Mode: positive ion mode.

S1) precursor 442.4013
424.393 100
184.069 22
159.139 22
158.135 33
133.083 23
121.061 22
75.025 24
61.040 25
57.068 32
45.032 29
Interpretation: Precursor loses H2O to 424.393. Low-mass fragments fit 57.068 C4H9+, 45.032 C2H5O+. Formula: undetermined. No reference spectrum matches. RT = 893 s Collision energy 20.

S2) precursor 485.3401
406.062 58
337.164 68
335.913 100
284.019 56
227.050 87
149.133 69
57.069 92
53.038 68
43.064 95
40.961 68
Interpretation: Low-mass fragments fit 149.133 C11H17+, 57.069 C4H9+. Formula: undetermined. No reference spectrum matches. RT = 893 s Collision energy 20.

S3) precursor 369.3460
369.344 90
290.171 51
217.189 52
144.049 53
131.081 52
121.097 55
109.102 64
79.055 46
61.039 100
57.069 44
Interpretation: Low-mass fragments fit 109.102 C8H13+, 79.055 C6H7+, 57.069 C4H9+. Candidate ion formulas, none certain: C22H45N2O2+ 0.36. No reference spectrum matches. RT = 892 s Collision energy 20.

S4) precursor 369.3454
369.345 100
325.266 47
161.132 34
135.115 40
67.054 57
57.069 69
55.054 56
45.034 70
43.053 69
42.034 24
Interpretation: Candidate ion formulas, none certain: C22H45N2O2+ 0.80. The first would be C22H44N2O2 as [M+H]+. If C22H45N2O2+: peaks explained: 161.132 C12H17+, 135.115 C10H15+, 67.054 C5H7+, 57.069 C4H9+, 55.054 C4H7+, 45.034 C2H5O+, 43.053 C3H7+, 42.034 C2H4N+. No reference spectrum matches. RT = 893 s Collision energy 20.

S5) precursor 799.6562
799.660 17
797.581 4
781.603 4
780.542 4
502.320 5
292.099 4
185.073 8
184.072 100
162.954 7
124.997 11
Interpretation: Best ion formula, uncertain: C46H92N2O6P+. Confidence 0.58. RT = 892 s Collision energy 20.
Peak formulas, by exact mass: 799.660 C46H92N2O6P+ (precursor); 184.072 C5H15NO4P+; 162.954 C2N2O5P+; 124.997 C4HN2O3+

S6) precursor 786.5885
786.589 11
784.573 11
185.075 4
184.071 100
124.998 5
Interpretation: Best ion formula, uncertain: C44H85NO8P+. This scan alone may not settle the call. Confidence 0.76. RT = 893 s Collision energy 20.
Peak formulas, by exact mass: 786.589 C44H85NO8P+ (precursor); 184.071 C5H15NO4P+; 124.998 C2H6O4P+

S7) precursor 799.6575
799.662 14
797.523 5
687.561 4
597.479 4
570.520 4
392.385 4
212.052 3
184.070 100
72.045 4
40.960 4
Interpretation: Best ion formula, uncertain: C46H92N2O6P+. Confidence 0.58. RT = 892 s Collision energy 20.
Peak formulas, by exact mass: 799.662 C46H92N2O6P+ (precursor); 687.561 C40H80O6P+; 184.070 C5H15NO4P+

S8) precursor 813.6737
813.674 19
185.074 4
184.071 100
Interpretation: Likely the lipid SM 42:2;O2 (C47H93N2O6P, [M+H]+). This scan alone may not settle the call. Confidence 0.84. RT = 893 s Collision energy 20.
Peak formulas, by exact mass: 813.674 C47H94N2O6P+ (precursor); 184.071 C5H15NO4P+

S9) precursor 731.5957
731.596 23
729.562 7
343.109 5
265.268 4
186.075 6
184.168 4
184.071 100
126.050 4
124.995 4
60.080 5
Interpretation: Best ion formula, uncertain: C41H84N2O6P+. Likely class: Sphingolipids. Confidence 0.82. RT = 892 s Collision energy 20.
Peak formulas, by exact mass: 731.596 C41H84N2O6P+ (precursor); 184.071 C5H15NO4P+; 60.080 C3H10N+

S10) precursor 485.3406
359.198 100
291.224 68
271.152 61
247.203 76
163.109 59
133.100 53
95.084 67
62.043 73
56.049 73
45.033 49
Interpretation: Low-mass fragments fit 56.049 C3H6N+, 45.033 C2H5O+. Formula: undetermined. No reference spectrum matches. RT = 894 s Collision energy 20.

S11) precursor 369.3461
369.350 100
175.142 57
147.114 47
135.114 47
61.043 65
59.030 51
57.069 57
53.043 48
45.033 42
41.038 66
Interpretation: Best ion formula, uncertain: C27H45+. This scan alone may not settle the call. Some main peaks are unassigned, so the spectrum may be mixed. RT = 893 s Collision energy 20.

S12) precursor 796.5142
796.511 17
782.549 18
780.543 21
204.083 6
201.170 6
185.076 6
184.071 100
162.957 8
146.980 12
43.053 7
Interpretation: Best ion formula, uncertain: C42H80KNO8P+. Another ion of the same compound would help confirm this. Confidence 0.50. RT = 894 s Collision energy 20.
Peak formulas, by exact mass: 43.053 C3H7+

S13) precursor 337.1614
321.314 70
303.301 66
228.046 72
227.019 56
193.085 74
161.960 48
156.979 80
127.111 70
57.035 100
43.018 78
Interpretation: Low-mass fragments fit 57.035 C3H5O+, 43.018 C2H3O+. Formula: undetermined. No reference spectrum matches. RT = 893 s Collision energy 20.

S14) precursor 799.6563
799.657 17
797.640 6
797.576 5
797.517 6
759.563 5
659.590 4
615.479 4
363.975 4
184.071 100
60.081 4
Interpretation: Tentatively the lipid SM 41:2;O2 (C46H91N2O6P, [M+H]+). Confidence 0.58. RT = 893 s Collision energy 20.
Peak formulas, by exact mass: 799.657 C46H92N2O6P+ (precursor); 184.071 C5H15NO4P+; 60.081 C3H10N+

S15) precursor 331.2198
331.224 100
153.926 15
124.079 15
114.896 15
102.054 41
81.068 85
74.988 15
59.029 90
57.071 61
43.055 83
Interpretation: Low-mass fragments fit 102.054 C4H8NO2+, 57.071 C4H9+, 43.055 C3H7+. Formula: undetermined. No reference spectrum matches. RT = 893 s Collision energy 20.

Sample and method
Species: Homo sapiens
MS platform: Bruker TIMS tof MS
Preparation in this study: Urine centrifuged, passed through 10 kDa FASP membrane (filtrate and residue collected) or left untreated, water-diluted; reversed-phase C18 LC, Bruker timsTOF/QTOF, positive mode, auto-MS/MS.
Material: urine
Extract: FASP filtrate
Run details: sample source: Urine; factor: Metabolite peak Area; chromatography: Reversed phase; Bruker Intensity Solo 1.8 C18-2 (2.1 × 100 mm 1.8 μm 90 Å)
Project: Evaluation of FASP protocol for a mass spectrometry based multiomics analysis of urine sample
